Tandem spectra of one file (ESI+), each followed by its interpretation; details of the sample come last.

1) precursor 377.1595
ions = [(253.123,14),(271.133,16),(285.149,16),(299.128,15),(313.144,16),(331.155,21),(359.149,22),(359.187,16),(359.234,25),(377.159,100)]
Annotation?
Ion formula C20H25O7+; adduct and structure open. Estimated probability 1.00. Retention time: 6.4 min.
Annotated peaks: 377.159 C20H25O7+ (precursor); 359.149 C20H23O6+ (loss of H2O); 331.155 C19H23O5+ (loss of CH2O2); 313.144 C19H21O4+ (loss of CH2O2 + H2O); 299.128 C18H19O4+ (loss of C2H6O3); 285.149 C18H21O3+ (loss of C2H4O4); 271.133 C17H19O3+; 253.123 C17H17O2+

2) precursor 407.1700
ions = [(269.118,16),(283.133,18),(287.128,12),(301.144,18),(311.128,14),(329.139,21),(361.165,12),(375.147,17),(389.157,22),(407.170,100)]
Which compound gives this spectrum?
Ion C21H27O8+, likely [M+H]+ of C21H26O8; structure open. Estimated probability 0.92. Retention time: 6.4 min.
Annotated peaks: 407.170 C21H27O8+ (precursor); 361.165 C20H25O6+ (loss of CH2O2); 329.139 C19H21O5+ (loss of C2H6O3); 311.128 C19H19O4+ (loss of C2H8O4); 301.144 C18H21O4+; 287.128 C17H19O4+; 283.133 C18H19O3+; 269.118 C17H17O3+

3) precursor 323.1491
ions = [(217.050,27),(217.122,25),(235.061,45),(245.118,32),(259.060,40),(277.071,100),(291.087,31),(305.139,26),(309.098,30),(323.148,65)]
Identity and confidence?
Ion C17H23O6+, likely [M+H]+ of C17H22O6; structure open. Estimated probability 0.86. Retention time: 6.4 min.
Annotated peaks: 323.148 C17H23O6+ (precursor); 305.139 C17H21O5+ (loss of H2O); 245.118 C15H17O3+ (loss of C2H6O3); 235.061 C12H11O5+ (loss of C5H12O); 217.122 C14H17O2+

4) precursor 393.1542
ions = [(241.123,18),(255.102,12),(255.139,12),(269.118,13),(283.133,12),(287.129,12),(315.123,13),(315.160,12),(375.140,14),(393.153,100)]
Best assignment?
Ion C20H25O8+, likely [M+H]+ of C20H24O8; structure open. Estimated probability 0.85. Retention time: 6.5 min.
Annotated peaks: 393.153 C20H25O8+ (precursor); 315.160 C19H23O4+ (loss of CH2O4); 315.123 C18H19O5+ (loss of C2H6O3); 287.129 C17H19O4+; 283.133 C18H19O3+; 269.118 C17H17O3+; 255.139 C17H19O2+; 255.102 C16H15O3+; 241.123 C16H17O2+

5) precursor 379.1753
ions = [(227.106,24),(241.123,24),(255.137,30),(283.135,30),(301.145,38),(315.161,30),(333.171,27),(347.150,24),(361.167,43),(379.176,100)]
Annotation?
Ion C20H27O7+, likely [M+H]+ of C20H26O7; structure open. Estimated probability 0.88. Retention time: 6.5 min.
Annotated peaks: 379.176 C20H27O7+ (precursor); 347.150 C19H23O6+ (loss of CH4O); 333.171 C19H25O5+ (loss of CH2O2); 301.145 C18H21O4+ (loss of C2H6O3); 255.137 C17H19O2+; 241.123 C16H17O2+; 227.106 C15H15O2+

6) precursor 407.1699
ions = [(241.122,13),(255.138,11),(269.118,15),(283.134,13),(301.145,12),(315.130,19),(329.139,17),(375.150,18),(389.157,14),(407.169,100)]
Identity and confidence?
Ion C21H27O8+, likely [M+H]+ of C21H26O8; structure open. Estimated probability 0.85. Retention time: 6.5 min.
Annotated peaks: 407.169 C21H27O8+ (precursor); 329.139 C19H21O5+ (loss of C2H6O3); 301.145 C18H21O4+; 283.134 C18H19O3+; 269.118 C17H17O3+; 255.138 C17H19O2+; 241.122 C16H17O2+

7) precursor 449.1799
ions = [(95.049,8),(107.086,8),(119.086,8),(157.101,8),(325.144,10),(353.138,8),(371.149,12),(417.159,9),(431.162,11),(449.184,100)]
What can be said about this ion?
Best ion formula, uncertain: C23H29O9+. A better scan would help confirm this. Estimated probability 0.85. Retention time: 6.5 min.
Annotated peaks: 449.184 C23H29O9+ (precursor); 371.149 C21H23O6+ (loss of C2H6O3); 353.138 C21H21O5+ (loss of C2H8O4); 325.144 C20H21O4+; 157.101 C12H13+; 119.086 C9H11+; 107.086 C8H11+; 95.049 C6H7O+

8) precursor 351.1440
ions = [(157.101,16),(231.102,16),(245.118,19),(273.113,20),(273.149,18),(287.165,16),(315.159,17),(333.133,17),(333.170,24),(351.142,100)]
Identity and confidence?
Ion C18H23O7+, likely [M+H]+ of C18H22O7; structure open. Estimated probability 0.88. Retention time: 6.6 min.
Annotated peaks: 351.142 C18H23O7+ (precursor); 333.133 C18H21O6+ (loss of H2O); 273.149 C17H21O3+ (loss of CH2O4); 273.113 C16H17O4+ (loss of C2H6O3); 245.118 C15H17O3+; 231.102 C14H15O3+; 157.101 C12H13+

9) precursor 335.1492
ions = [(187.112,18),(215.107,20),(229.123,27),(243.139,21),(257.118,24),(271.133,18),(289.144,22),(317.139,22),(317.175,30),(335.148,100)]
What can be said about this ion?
Ion formula C18H23O6+; adduct and structure open. Estimated probability 0.98. Retention time: 6.6 min.
Annotated peaks: 335.148 C18H23O6+ (precursor); 317.139 C18H21O5+ (loss of H2O); 289.144 C17H21O4+ (loss of CH2O2); 271.133 C17H19O3+ (loss of CH2O2 + H2O); 257.118 C16H17O3+ (loss of C2H6O3); 243.139 C16H19O2+ (loss of C2H4O4); 229.123 C15H17O2+; 215.107 C14H15O2+; 187.112 C13H15O+

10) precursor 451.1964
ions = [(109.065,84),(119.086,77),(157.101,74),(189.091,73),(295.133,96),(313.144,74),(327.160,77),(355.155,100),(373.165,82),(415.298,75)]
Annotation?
Best ion formula, uncertain: C23H31O9+. Estimated probability 0.81. Retention time: 6.6 min.
Annotated peaks: 373.165 C21H25O6+ (loss of C2H6O3); 355.155 C21H23O5+ (loss of C2H8O4); 327.160 C20H23O4+; 313.144 C19H21O4+; 189.091 C12H13O2+; 157.101 C12H13+; 119.086 C9H11+; 109.065 C7H9O+

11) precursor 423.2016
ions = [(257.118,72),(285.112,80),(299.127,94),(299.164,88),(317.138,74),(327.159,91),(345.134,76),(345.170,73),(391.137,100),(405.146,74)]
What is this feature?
Reads as calcium adduct ion (CaC16H35N2O8+). Estimated probability 0.58. Retention time: 6.6 min.

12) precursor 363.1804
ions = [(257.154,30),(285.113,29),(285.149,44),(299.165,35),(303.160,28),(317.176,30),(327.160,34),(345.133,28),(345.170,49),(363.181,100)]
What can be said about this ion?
Ion C20H27O6+, likely [M+H]+ of C20H26O6; structure open. A better scan would help confirm this. Estimated probability 0.77. Retention time: 6.7 min.
Annotated peaks: 363.181 C20H27O6+ (precursor); 345.170 C20H25O5+ (loss of H2O); 327.160 C20H23O4+ (loss of 2 H2O); 317.176 C19H25O4+ (loss of CH2O2); 303.160 C18H23O4+ (loss of C2H4O2); 299.165 C19H23O3+ (loss of CH2O2 + H2O); 285.149 C18H21O3+ (loss of C2H6O3); 285.113 C17H17O4+ (loss of C3H10O2); 257.154 C17H21O2+
Chance of each structure for C20H26O6 [M+H]+: COC1=C(C)C2CC(=O)OC3CC4CCC(O)C(=O)C4(C)C(C1=O)C32C (13%); other (87%)

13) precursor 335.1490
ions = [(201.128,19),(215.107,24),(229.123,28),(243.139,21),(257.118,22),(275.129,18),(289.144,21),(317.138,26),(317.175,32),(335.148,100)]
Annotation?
Ion C18H23O6+, likely [M+H]+ of C18H22O6; structure open. Estimated probability 0.74. Retention time: 6.7 min.
Annotated peaks: 335.148 C18H23O6+ (precursor); 317.138 C18H21O5+ (loss of H2O); 289.144 C17H21O4+ (loss of CH2O2); 275.129 C16H19O4+ (loss of C2H4O2); 257.118 C16H17O3+ (loss of C2H6O3); 243.139 C16H19O2+ (loss of C2H4O4); 229.123 C15H17O2+; 215.107 C14H15O2+; 201.128 C14H17O+

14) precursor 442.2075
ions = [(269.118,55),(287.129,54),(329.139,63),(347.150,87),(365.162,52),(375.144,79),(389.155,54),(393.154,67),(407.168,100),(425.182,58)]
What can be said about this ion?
Ion C21H32NO9+, likely [M+NH4]+ of C21H28O9; structure open. Estimated probability 0.97. Retention time: 6.8 min.
Annotated peaks: 425.182 C21H29O9+ (loss of NH3); 393.154 C20H25O8+ (loss of CH7NO); 375.144 C20H23O7+ (loss of CH9NO2); 347.150 C19H23O6+ (loss of C2H9NO3); 329.139 C19H21O5+

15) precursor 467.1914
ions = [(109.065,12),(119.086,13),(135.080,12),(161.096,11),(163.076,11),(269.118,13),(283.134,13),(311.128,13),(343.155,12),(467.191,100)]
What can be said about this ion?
Best ion formula, uncertain: C23H31O10+. Estimated probability 0.54. Retention time: 6.8 min.
Annotated peaks: 467.191 C23H31O10+ (precursor); 343.155 C20H23O5+; 283.134 C18H19O3+; 269.118 C17H17O3+; 163.076 C10H11O2+; 161.096 C11H13O+; 135.080 C9H11O+; 119.086 C9H11+; 109.065 C7H9O+

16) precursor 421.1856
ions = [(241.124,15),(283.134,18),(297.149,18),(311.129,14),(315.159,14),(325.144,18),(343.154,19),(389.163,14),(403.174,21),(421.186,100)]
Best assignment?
Ion C22H29O8+, likely [M+H]+ of C22H28O8; structure open. Estimated probability 0.89. Retention time: 6.8 min.
Annotated peaks: 421.186 C22H29O8+ (precursor); 343.154 C20H23O5+ (loss of C2H6O3); 325.144 C20H21O4+ (loss of C2H8O4); 315.159 C19H23O4+; 311.129 C19H19O4+; 297.149 C19H21O3+; 283.134 C18H19O3+; 241.124 C16H17O2+

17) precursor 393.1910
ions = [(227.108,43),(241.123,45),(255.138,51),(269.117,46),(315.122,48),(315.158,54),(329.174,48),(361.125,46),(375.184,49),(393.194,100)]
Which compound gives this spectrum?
Ion C21H29O7+, likely [M+H]+ of C21H28O7; structure open. Estimated probability 0.89. Retention time: 6.8 min.
Annotated peaks: 393.194 C21H29O7+ (precursor); 255.138 C17H19O2+; 241.123 C16H17O2+; 227.108 C15H15O2+

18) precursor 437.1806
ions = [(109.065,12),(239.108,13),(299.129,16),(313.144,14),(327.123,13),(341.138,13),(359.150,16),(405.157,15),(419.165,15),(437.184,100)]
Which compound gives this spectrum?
Ion C22H29O9+, likely [M+H]+ of C22H28O9; structure open. Estimated probability 0.86. Retention time: 6.8 min.
Annotated peaks: 437.184 C22H29O9+ (precursor); 359.150 C20H23O6+ (loss of C2H6O3); 341.138 C20H21O5+ (loss of C2H8O4); 327.123 C19H19O5+; 313.144 C19H21O4+; 299.129 C18H19O4+; 109.065 C7H9O+

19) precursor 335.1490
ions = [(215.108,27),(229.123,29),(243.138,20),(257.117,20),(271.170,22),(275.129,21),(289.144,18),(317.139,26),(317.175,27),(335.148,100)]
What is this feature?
Ion C18H23O6+, likely [M+H]+ of C18H22O6; structure open. Estimated probability 0.73. Retention time: 6.8 min.
Annotated peaks: 335.148 C18H23O6+ (precursor); 317.139 C18H21O5+ (loss of H2O); 289.144 C17H21O4+ (loss of CH2O2); 275.129 C16H19O4+ (loss of C2H4O2); 257.117 C16H17O3+ (loss of C2H6O3); 243.138 C16H19O2+ (loss of C2H4O4); 229.123 C15H17O2+; 215.108 C14H15O2+

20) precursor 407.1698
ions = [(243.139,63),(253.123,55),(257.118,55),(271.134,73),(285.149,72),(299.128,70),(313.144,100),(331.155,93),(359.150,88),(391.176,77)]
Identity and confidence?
Best ion formula, uncertain: C21H27O8+. Estimated probability 0.88. Retention time: 6.9 min.
Annotated peaks: 359.150 C20H23O6+ (loss of CH4O2); 331.155 C19H23O5+ (loss of C2H4O3); 313.144 C19H21O4+ (loss of C2H6O4); 299.128 C18H19O4+; 285.149 C18H21O3+; 271.134 C17H19O3+; 257.118 C16H17O3+; 253.123 C17H17O2+; 243.139 C16H19O2+

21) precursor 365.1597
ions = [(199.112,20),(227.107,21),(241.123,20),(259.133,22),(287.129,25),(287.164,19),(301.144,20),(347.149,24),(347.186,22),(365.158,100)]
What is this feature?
Ion C19H25O7+, likely [M+H]+ of C19H24O7; structure open. Estimated probability 0.90. Retention time: 6.9 min.
Annotated peaks: 365.158 C19H25O7+ (precursor); 347.149 C19H23O6+ (loss of H2O); 301.144 C18H21O4+ (loss of CH2O2 + H2O); 287.164 C18H23O3+ (loss of CH2O4); 287.129 C17H19O4+ (loss of C2H6O3); 259.133 C16H19O3+; 241.123 C16H17O2+; 227.107 C15H15O2+; 199.112 C14H15O+

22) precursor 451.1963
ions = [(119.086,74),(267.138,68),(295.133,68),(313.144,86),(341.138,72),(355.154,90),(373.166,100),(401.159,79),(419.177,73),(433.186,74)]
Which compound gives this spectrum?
Best ion formula, uncertain: C23H31O9+. Estimated probability 0.84. Retention time: 6.9 min.
Annotated peaks: 433.186 C23H29O8+ (loss of H2O); 401.159 C22H25O7+ (loss of CH6O2); 373.166 C21H25O6+ (loss of C2H6O3); 355.154 C21H23O5+ (loss of C2H8O4); 313.144 C19H21O4+; 267.138 C18H19O2+; 119.086 C9H11+

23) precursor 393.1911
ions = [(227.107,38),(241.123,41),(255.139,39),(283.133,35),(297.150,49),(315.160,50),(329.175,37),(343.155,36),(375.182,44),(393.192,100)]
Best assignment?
Ion C21H29O7+, likely [M+H]+ of C21H28O7; structure open. Estimated probability 0.89. Retention time: 7.0 min.
Annotated peaks: 393.192 C21H29O7+ (precursor); 343.155 C20H23O5+ (loss of CH6O2); 329.175 C20H25O4+ (loss of CH2O2 + H2O); 315.160 C19H23O4+ (loss of C2H6O3); 297.150 C19H21O3+ (loss of C2H8O4); 283.133 C18H19O3+; 255.139 C17H19O2+; 241.123 C16H17O2+; 227.107 C15H15O2+

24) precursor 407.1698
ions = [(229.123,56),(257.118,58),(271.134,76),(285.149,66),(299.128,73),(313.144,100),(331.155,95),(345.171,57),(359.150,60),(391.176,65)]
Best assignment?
Best ion formula, uncertain: C21H27O8+. Estimated probability 0.88. Retention time: 7.0 min.
Annotated peaks: 359.150 C20H23O6+ (loss of CH4O2); 345.171 C20H25O5+ (loss of CH2O3); 331.155 C19H23O5+ (loss of C2H4O3); 313.144 C19H21O4+ (loss of C2H6O4); 299.128 C18H19O4+; 285.149 C18H21O3+; 271.134 C17H19O3+; 257.118 C16H17O3+; 229.123 C15H17O2+

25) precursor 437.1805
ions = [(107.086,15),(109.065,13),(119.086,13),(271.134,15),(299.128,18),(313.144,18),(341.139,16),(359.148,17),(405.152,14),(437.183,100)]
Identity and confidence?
Ion C22H29O9+, likely [M+H]+ of C22H28O9; structure open. Estimated probability 0.84. Retention time: 7.0 min.
Annotated peaks: 437.183 C22H29O9+ (precursor); 341.139 C20H21O5+ (loss of C2H8O4); 313.144 C19H21O4+; 299.128 C18H19O4+; 271.134 C17H19O3+; 119.086 C9H11+; 109.065 C7H9O+; 107.086 C8H11+

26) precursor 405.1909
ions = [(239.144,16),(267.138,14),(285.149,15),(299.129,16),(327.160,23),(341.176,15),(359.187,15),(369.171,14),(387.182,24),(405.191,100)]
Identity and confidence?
Ion C22H29O7+, likely [M+H]+ of C22H28O7; structure open. Estimated probability 0.73. Retention time: 7.0 min.
Annotated peaks: 405.191 C22H29O7+ (precursor); 369.171 C22H25O5+ (loss of 2 H2O); 359.187 C21H27O5+ (loss of CH2O2); 341.176 C21H25O4+ (loss of CH2O2 + H2O); 327.160 C20H23O4+ (loss of C2H6O3); 299.129 C18H19O4+; 285.149 C18H21O3+; 267.138 C18H19O2+; 239.144 C17H19O+

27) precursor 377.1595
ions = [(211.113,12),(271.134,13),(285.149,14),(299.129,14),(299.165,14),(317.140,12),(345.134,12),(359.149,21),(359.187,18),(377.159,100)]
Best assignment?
Ion formula C20H25O7+; adduct and structure open. A better scan would help confirm this. Estimated probability 0.97. Retention time: 7.0 min.
Annotated peaks: 377.159 C20H25O7+ (precursor); 359.149 C20H23O6+ (loss of H2O); 345.134 C19H21O6+ (loss of CH4O); 317.140 C18H21O5+ (loss of C2H4O2); 299.165 C19H23O3+ (loss of CH2O4); 299.129 C18H19O4+ (loss of C2H6O3); 285.149 C18H21O3+ (loss of C2H4O4); 271.134 C17H19O3+; 211.113 C15H15O+

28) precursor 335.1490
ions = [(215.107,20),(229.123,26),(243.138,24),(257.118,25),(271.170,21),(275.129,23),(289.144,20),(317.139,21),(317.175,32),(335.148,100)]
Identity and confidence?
Ion formula C18H23O6+; adduct and structure open. Estimated probability 1.00. Retention time: 7.0 min.
Annotated peaks: 335.148 C18H23O6+ (precursor); 317.139 C18H21O5+ (loss of H2O); 289.144 C17H21O4+ (loss of CH2O2); 275.129 C16H19O4+ (loss of C2H4O2); 257.118 C16H17O3+ (loss of C2H6O3); 243.138 C16H19O2+ (loss of C2H4O4); 229.123 C15H17O2+; 215.107 C14H15O2+

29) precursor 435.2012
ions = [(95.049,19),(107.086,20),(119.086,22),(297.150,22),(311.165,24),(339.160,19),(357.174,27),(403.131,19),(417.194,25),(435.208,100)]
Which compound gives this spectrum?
Best ion formula, uncertain: C23H31O8+. Estimated probability 0.59. Retention time: 7.0 min.
Annotated peaks: 339.160 C21H23O4+ (loss of C2H8O4); 311.165 C20H23O3+; 297.150 C19H21O3+; 119.086 C9H11+; 107.086 C8H11+; 95.049 C6H7O+
Chance of each structure for C23H30O8 [M+H]+: Vernolide-B, CC=C(C)C(=O)OC1CC(C)C2(OC)CCC(C)(C=C3OC(=O)C(COC(C)=O)=C31)O2 (10%); other (90%)

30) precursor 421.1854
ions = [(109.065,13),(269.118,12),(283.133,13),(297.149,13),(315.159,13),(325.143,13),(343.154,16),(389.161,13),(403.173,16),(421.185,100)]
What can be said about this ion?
Ion C22H29O8+, likely [M+H]+ of C22H28O8; structure open. Estimated probability 0.86. Retention time: 7.0 min.
Annotated peaks: 421.185 C22H29O8+ (precursor); 389.161 C21H25O7+ (loss of CH4O); 343.154 C20H23O5+ (loss of C2H6O3); 325.143 C20H21O4+ (loss of C2H8O4); 315.159 C19H23O4+; 297.149 C19H21O3+; 283.133 C18H19O3+; 269.118 C17H17O3+; 109.065 C7H9O+

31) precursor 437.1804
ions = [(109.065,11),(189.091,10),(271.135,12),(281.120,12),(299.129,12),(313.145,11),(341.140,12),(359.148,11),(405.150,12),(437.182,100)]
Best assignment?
Best ion formula, uncertain: C22H29O9+. Estimated probability 0.57. Retention time: 7.1 min.
Annotated peaks: 437.182 C22H29O9+ (precursor); 359.148 C20H23O6+ (loss of C2H6O3); 341.140 C20H21O5+ (loss of C2H8O4); 189.091 C12H13O2+; 109.065 C7H9O+

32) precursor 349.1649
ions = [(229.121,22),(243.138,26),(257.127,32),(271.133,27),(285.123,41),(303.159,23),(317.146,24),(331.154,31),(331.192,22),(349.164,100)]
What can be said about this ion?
Ion C19H25O6+, likely [M+H]+ of C19H24O6; structure open. Estimated probability 0.77. Retention time: 7.1 min.
Annotated peaks: 349.164 C19H25O6+ (precursor); 331.154 C19H23O5+ (loss of H2O); 303.159 C18H23O4+ (loss of CH2O2); 271.133 C17H19O3+ (loss of C2H6O3); 243.138 C16H19O2+

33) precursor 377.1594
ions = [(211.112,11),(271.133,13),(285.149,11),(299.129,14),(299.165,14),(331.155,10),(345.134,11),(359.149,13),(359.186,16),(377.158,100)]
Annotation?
Ion formula C20H25O7+; adduct and structure open. Estimated probability 1.00. Retention time: 7.1 min.
Annotated peaks: 377.158 C20H25O7+ (precursor); 359.149 C20H23O6+ (loss of H2O); 345.134 C19H21O6+ (loss of CH4O); 331.155 C19H23O5+ (loss of CH2O2); 299.165 C19H23O3+ (loss of CH2O4); 299.129 C18H19O4+ (loss of C2H6O3); 285.149 C18H21O3+ (loss of C2H4O4); 271.133 C17H19O3+; 211.112 C15H15O+

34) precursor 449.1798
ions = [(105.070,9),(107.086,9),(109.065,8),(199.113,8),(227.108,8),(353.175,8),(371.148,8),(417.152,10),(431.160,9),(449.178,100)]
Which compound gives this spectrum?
Best ion formula, uncertain: C21H30NaO9+. Another ion of the same compound would help confirm this. Estimated probability 0.75. Retention time: 7.1 min.
Annotated peaks: 449.178 C21H30NaO9+ (precursor); 417.152 C20H26NaO8+ (loss of CH4O); 371.148 C19H24NaO6+ (loss of C2H6O3); 227.108 C15H15O2+; 199.113 C14H15O+; 109.065 C7H9O+; 107.086 C8H11+; 105.070 C8H9+

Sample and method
Source given for the study: environmental samples
MS platform: Q Exactive
Study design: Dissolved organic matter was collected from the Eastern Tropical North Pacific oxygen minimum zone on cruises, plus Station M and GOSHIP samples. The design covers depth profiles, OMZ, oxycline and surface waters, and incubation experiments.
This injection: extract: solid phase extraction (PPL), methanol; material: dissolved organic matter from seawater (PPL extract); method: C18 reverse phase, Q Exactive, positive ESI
Project: Lab ETNP 2017 and 2018
